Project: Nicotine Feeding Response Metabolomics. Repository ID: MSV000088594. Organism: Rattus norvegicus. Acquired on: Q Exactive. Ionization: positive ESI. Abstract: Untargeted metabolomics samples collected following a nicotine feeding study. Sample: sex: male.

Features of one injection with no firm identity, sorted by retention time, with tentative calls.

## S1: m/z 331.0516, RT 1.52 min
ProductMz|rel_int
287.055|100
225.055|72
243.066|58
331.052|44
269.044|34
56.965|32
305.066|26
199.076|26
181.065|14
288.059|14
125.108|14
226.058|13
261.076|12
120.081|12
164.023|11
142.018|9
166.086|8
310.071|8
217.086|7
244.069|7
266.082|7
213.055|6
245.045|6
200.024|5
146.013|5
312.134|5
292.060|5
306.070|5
Fragments with one fitting formula: 125.108 C7H13N2+, 120.081 C8H10N+. No formula scored well. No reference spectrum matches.

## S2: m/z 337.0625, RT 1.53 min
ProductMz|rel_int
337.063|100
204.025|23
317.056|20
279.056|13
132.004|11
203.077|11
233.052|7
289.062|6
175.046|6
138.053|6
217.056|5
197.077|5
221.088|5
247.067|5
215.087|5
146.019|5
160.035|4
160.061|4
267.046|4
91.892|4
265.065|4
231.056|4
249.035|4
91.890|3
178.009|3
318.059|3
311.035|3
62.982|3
Precursor loses HF to 317.056. No formula scored well. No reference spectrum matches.

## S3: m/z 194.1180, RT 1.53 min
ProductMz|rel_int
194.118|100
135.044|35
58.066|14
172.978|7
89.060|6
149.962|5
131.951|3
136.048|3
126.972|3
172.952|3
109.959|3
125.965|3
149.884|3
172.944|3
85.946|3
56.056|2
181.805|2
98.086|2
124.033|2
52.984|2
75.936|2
Ion formula probably C11H16NO2+.
Peak formulas, by exact mass: m/z 194.118 C11H16NO2+ (precursor) | m/z 135.044 C8H7O2+ (C3H9N lost) | m/z 58.066 C3H8N+ (C8H8O2 lost)
Possible structures for C11H16NO2 [M]+ (probability): (3-carboxyphenyl)methyl-trimethylazanium, C[N+](C)(C)Cc1cccc(C(=O)O)c1 0.47 | (4-carboxyphenyl)methyl-trimethylazanium, C[N+](C)(C)Cc1ccc(C(=O)O)cc1 0.05 | other 0.48

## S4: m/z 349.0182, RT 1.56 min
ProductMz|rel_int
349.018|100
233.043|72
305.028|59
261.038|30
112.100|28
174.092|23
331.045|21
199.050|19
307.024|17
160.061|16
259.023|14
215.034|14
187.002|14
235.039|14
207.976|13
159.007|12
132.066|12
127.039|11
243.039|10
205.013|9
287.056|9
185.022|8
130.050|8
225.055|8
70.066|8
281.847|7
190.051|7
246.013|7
Precursor loses CO2 to 305.028. Fragments with one fitting formula: 132.066 C5H10NO3+, 130.050 C5H8NO3+, 127.039 C6H7O3+, 70.066 C4H8N+. No formula scored well. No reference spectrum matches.

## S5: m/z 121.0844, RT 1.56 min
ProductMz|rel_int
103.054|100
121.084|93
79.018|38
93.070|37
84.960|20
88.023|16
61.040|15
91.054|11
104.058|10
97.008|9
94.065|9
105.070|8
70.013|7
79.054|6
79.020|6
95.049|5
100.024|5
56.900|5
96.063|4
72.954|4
Ion formula probably C8H10N+. The selected precursor is its M+1 isotope peak.

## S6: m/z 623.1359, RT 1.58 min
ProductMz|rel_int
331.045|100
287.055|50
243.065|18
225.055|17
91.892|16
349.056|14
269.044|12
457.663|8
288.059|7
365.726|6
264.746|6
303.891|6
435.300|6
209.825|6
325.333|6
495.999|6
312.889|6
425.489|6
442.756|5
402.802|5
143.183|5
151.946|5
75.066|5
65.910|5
Tentative formulas, best first: C38H23O9+, score 0.24. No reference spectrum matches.

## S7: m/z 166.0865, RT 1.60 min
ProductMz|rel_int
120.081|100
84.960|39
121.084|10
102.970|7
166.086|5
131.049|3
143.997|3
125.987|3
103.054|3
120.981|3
Likely Phenylalanine, NC(Cc1ccccc1)C(=O)O (C9H11NO2, [M+H]+).
Peak formulas, by exact mass: m/z 166.086 C9H12NO2+ (precursor) | m/z 120.081 C8H10N+ phenylalanine immonium
Possible structures for C9H11NO2 [M+H]+ (probability): Phenylalanine, NC(Cc1ccccc1)C(=O)O 0.83 | other 0.17

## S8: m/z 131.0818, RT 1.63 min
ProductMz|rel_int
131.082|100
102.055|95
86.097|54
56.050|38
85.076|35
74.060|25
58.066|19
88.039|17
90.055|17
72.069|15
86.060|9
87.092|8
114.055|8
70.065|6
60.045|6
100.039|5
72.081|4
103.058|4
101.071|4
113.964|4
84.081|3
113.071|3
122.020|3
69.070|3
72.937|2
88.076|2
C5H11N2O2+; most likely C5H10N2O2 as [M+H]+. No structure assigned.
Peak formulas, by exact mass: m/z 131.082 C5H11N2O2+ (precursor) | m/z 114.055 C5H8NO2+ (NH3 lost) | m/z 102.055 C4H8NO2+ (CH3N lost) | m/z 100.039 C4H6NO2+ (CH5N lost) | m/z 90.055 C3H8NO2+ (C2H3N lost) | m/z 88.039 C3H6NO2+ (C2H5N lost) | m/z 87.092 C4H11N2+ (CO2 lost) | m/z 86.060 C4H8NO+ (CH3NO lost) | m/z 85.076 C4H9N2+ (CH2O2 lost) | m/z 74.060 C3H8NO+ (C2H3NO lost) | m/z 72.081 C4H10N+ (CHNO2 lost) | m/z 70.065 C4H8N+ (CH3NO2 lost) | m/z 60.045 C2H6NO+ (C3H5NO lost) | m/z 58.066 C3H8N+ (C2H3NO2 lost) | m/z 56.050 C3H6N+ (C2H5NO2 lost)
Possible structures for C5H10N2O2 [M+H]+ (probability): 2-imidazolidin-1-ylacetic acid, O=C(O)CN1CCNC1 0.26 | other 0.74

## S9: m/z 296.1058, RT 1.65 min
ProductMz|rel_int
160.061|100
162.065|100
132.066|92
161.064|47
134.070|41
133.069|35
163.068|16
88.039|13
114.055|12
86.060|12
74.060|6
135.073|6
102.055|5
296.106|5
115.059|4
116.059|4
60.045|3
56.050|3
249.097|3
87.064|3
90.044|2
Fragments with one fitting formula: 132.066 C5H10NO3+, 114.055 C5H8NO2+, 102.055 C4H8NO2+, 88.039 C3H6NO2+, 86.060 C4H8NO+, 74.060 C3H8NO+. No formula scored well. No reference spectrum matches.

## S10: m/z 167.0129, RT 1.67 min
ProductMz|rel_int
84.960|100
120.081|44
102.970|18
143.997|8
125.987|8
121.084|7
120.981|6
Reads as calcium adduct ion (CaC5H7N2O2+).

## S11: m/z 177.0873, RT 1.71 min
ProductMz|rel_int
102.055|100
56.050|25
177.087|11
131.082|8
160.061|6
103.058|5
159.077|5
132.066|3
Likely Ethylenediaminediacetic acid, O=C(O)CNCCNCC(=O)O (C6H12N2O4, [M+H]+). Class: Carboxylic acids and derivatives.
Peak formulas, by exact mass: m/z 177.087 C6H13N2O4+ (precursor) | m/z 160.061 C6H10NO4+ (NH3 lost) | m/z 159.077 C6H11N2O3+ (H2O lost) | m/z 131.082 C5H11N2O2+ (CH2O2 lost) | m/z 102.055 C4H8NO2+ (*CCNCC(=O)O) | m/z 56.050 C3H6N+ (C3H7NO4 lost)
Possible structures for C6H12N2O4 [M+H]+ (probability): Ethylenediaminediacetic acid, O=C(O)CNCCNCC(=O)O 0.72 | 2-[2-aminoethyl(carboxymethyl)amino]acetic acid, NCCN(CC(=O)O)CC(=O)O 0.11 | other 0.17

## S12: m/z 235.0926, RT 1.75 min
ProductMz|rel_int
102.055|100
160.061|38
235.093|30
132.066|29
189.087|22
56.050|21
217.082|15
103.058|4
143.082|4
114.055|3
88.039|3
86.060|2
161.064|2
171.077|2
Likely Ethylenediaminetriacetic acid, O=C(O)CNCCN(CC(=O)O)CC(=O)O (C8H14N2O6, [M+H]+).
Peak formulas, by exact mass: m/z 235.093 C8H15N2O6+ (precursor) | m/z 217.082 C8H13N2O5+ (H2O lost) | m/z 189.087 C7H13N2O4+ (CH2O2 lost) | m/z 160.061 C6H10NO4+ (*CCN(CC(=O)O)CC(=O)O) | m/z 132.066 C5H10NO3+ (C3H5NO3 lost) | m/z 102.055 C4H8NO2+ (*CCNCC(=O)O) | m/z 56.050 C3H6N+ (C5H9NO6 lost)
Possible structures for C8H14N2O6 [M+H]+ (probability): Ethylenediaminetriacetic acid, O=C(O)CNCCN(CC(=O)O)CC(=O)O 0.71 | other 0.29

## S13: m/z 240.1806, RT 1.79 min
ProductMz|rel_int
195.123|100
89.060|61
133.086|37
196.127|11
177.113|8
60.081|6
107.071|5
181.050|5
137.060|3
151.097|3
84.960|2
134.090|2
Likely 3,6,9,12-Tetraoxatetradecan-1-ol, CCOCCOCCOCCOCCO (C10H22O5, [M+NH4]+). Class: Organooxygen compounds.
Peak formulas, by exact mass: m/z 195.123 C8H19O5+ (C2H7N lost) | m/z 177.113 C8H17O4+ (C2H9NO lost) | m/z 107.071 C4H11O3+ (*OCCOCCO) | m/z 89.060 C4H9O2+ (C6H17NO3 lost)
Possible structures for C10H22O5 [M+NH4]+ (probability): 3,6,9,12-Tetraoxatetradecan-1-ol, CCOCCOCCOCCOCCO 0.73 | other 0.27

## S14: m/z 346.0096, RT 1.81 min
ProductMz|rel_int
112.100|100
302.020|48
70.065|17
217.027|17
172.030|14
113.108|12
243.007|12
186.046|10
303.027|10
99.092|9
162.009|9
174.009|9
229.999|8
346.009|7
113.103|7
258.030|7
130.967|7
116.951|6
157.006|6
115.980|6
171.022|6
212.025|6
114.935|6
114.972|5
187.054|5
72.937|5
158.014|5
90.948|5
Precursor loses CO2 to 302.020. Fragments with one fitting formula: 113.108 C6H13N2+, 99.092 C5H11N2+, 70.065 C4H8N+. No formula scored well. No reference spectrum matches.

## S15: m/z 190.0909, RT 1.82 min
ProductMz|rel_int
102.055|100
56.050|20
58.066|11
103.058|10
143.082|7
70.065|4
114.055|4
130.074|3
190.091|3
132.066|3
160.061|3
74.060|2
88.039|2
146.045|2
Tentatively 2-[3-(carboxymethyl)imidazolidin-1-yl]acetic acid, O=C(O)CN1CCN(CC(=O)O)C1 (C7H12N2O4, [M+H]+). Class: Carboxylic acids and derivatives. The selected precursor is its M+1 isotope peak.
